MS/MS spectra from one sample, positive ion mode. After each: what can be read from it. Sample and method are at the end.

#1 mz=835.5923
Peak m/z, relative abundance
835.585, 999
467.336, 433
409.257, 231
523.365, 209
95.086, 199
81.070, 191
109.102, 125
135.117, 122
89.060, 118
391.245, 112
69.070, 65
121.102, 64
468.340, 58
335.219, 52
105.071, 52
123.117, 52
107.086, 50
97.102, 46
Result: Low-mass fragments fit 109.102 C8H13+, 107.086 C8H11+, 105.071 C8H9+, 97.102 C7H13+, 95.086 C7H11+, 89.060 C4H9O2+, 81.070 C6H9+, 69.070 C5H9+. It comes off at 8.5 min.

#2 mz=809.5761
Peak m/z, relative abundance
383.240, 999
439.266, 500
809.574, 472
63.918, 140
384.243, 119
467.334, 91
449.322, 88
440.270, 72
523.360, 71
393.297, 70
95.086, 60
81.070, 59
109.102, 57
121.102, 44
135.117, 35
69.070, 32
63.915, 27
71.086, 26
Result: Low-mass fragments fit 109.102 C8H13+, 95.086 C7H11+, 81.070 C6H9+. It comes off at 8.4 min.

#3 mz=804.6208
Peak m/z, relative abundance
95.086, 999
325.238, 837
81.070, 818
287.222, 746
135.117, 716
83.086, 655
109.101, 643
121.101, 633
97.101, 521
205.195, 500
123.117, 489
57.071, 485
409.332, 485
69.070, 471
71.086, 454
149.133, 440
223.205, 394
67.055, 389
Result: Low-mass fragments fit 109.101 C8H13+, 97.101 C7H13+, 95.086 C7H11+, 83.086 C6H11+, 81.070 C6H9+, 71.086 C5H11+, 69.070 C5H9+, 67.055 C5H7+. It comes off at 8.4 min.

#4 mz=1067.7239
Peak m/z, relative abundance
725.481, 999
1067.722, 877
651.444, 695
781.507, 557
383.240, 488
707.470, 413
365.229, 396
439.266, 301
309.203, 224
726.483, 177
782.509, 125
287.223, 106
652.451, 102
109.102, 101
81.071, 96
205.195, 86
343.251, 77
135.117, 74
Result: Low-mass fragments fit 109.102 C8H13+, 81.071 C6H9+. It comes off at 8.3 min.

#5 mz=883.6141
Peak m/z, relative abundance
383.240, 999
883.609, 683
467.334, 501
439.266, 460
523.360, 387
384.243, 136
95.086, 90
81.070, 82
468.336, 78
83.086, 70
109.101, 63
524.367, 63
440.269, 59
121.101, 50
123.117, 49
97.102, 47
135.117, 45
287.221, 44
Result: Low-mass fragments fit 109.101 C8H13+, 95.086 C7H11+, 83.086 C6H11+, 81.070 C6H9+. It comes off at 8.3 min.

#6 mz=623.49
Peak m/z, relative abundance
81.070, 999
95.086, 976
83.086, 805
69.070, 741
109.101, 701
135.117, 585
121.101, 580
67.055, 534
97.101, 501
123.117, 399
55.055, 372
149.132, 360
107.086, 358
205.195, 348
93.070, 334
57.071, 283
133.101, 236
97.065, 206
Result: Low-mass fragments fit 109.101 C8H13+, 107.086 C8H11+, 97.101 C7H13+, 97.065 C6H9O+, 95.086 C7H11+, 93.070 C7H9+, 83.086 C6H11+, 81.070 C6H9+, 69.070 C5H9+, 67.055 C5H7+, 57.071 C4H9+, 55.055 C4H7+. It comes off at 8.3 min.

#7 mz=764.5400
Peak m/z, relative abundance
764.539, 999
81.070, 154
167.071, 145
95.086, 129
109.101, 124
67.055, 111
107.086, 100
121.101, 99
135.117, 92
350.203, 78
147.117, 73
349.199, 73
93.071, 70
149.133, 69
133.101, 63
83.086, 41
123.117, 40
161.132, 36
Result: Low-mass fragments fit 167.071 C9H11O3+, 109.101 C8H13+, 107.086 C8H11+, 95.086 C7H11+, 93.071 C7H9+, 83.086 C6H11+, 81.070 C6H9+, 67.055 C5H7+. It comes off at 8.2 min.

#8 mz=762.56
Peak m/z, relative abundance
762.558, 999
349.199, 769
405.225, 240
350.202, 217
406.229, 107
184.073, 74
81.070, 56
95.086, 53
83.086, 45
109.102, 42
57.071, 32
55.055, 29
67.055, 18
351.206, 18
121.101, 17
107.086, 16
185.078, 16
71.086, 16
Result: Low-mass fragments fit 109.102 C8H13+, 95.086 C7H11+, 83.086 C6H11+, 81.070 C6H9+. It comes off at 8.2 min.

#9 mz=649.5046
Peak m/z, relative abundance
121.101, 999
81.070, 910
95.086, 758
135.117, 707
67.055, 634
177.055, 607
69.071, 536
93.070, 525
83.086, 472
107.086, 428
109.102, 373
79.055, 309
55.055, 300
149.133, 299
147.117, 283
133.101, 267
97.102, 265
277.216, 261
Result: Low-mass fragments fit 109.102 C8H13+, 107.086 C8H11+, 97.102 C7H13+, 95.086 C7H11+, 93.070 C7H9+, 83.086 C6H11+, 81.070 C6H9+, 79.055 C6H7+, 69.071 C5H9+, 67.055 C5H7+, 55.055 C4H7+. It comes off at 8.4 min.

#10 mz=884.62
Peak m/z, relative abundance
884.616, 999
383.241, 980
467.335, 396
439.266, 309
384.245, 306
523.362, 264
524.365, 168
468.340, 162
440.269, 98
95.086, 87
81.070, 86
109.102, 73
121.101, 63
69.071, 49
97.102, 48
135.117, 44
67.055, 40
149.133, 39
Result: Low-mass fragments fit 109.102 C8H13+, 95.086 C7H11+, 81.070 C6H9+. It comes off at 8.2 min.

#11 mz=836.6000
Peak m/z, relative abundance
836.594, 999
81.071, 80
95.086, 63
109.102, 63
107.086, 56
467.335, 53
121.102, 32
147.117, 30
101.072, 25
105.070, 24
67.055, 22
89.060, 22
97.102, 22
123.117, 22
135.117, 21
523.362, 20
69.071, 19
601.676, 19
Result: Low-mass fragments fit 109.102 C8H13+, 107.086 C8H11+, 105.070 C8H9+, 101.072 C4H9N2O+, 97.102 C7H13+, 95.086 C7H11+, 89.060 C4H9O2+, 81.071 C6H9+, 69.071 C5H9+, 67.055 C5H7+. It comes off at 8.5 min.

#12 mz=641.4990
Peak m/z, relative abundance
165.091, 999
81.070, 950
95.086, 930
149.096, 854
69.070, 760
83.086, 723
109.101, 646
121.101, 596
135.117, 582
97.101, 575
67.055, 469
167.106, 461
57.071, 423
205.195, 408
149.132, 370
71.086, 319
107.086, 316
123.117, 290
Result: Low-mass fragments fit 149.096 C10H13O+, 109.101 C8H13+, 107.086 C8H11+, 97.101 C7H13+, 95.086 C7H11+, 83.086 C6H11+, 81.070 C6H9+, 71.086 C5H11+, 69.070 C5H9+, 67.055 C5H7+, 57.071 C4H9+. It comes off at 8.3 min.

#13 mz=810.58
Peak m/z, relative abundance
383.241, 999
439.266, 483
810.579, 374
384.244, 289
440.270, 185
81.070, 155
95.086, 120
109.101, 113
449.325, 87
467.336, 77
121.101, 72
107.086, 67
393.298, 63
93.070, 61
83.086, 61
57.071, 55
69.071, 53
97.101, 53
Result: Low-mass fragments fit 109.101 C8H13+, 107.086 C8H11+, 97.101 C7H13+, 95.086 C7H11+, 93.070 C7H9+, 83.086 C6H11+, 81.070 C6H9+, 69.071 C5H9+, 57.071 C4H9+. It comes off at 8.4 min.

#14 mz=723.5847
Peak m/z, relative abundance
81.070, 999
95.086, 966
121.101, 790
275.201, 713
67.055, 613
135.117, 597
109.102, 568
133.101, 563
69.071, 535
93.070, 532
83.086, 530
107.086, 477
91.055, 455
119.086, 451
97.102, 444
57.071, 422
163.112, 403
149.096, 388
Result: Low-mass fragments fit 163.112 C11H15O+, 149.096 C10H13O+, 119.086 C9H11+, 109.102 C8H13+, 107.086 C8H11+, 97.102 C7H13+, 95.086 C7H11+, 93.070 C7H9+, 91.055 C7H7+, 83.086 C6H11+, 81.070 C6H9+, 69.071 C5H9+, 67.055 C5H7+. It comes off at 8.1 min.

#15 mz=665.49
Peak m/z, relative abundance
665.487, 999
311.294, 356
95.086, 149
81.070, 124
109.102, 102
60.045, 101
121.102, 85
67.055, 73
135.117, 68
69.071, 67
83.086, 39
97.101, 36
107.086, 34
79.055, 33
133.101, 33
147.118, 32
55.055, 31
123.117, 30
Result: Low-mass fragments fit 109.102 C8H13+, 107.086 C8H11+, 97.101 C7H13+, 95.086 C7H11+, 83.086 C6H11+, 81.070 C6H9+, 79.055 C6H7+, 69.071 C5H9+, 67.055 C5H7+, 60.045 C2H6NO+. It comes off at 8.3 min.

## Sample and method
Organism or sample type: Euphorbiaceae
Instrument: Q-Exactive Plus
Preparation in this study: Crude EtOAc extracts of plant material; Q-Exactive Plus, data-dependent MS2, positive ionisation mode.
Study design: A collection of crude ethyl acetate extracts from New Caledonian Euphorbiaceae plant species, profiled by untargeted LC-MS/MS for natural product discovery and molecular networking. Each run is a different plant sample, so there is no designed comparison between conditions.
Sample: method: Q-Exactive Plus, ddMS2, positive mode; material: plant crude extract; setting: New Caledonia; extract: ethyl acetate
Data set: New Caledonian Euphorbiaceae part1
